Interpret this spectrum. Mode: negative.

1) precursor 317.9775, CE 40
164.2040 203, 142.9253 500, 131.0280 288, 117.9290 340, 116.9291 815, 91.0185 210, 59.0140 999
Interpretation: Reads as inorganic or metal-containing ion. Estimated probability 0.80. Eluted at 10.2 min.

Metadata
Species: Mus musculus
Acquired on: Thermo Q Exactive HF hybrid Orbitrap
Material: anterior cingulate cortex
Genotype: FMR1 knockout
Sample: chromatography: Reversed phase; Thermo Hypersil GOLD aQ (100 x 2.1mm,1.9um); sample source: Anterior Cingulate Cortex
Dataset: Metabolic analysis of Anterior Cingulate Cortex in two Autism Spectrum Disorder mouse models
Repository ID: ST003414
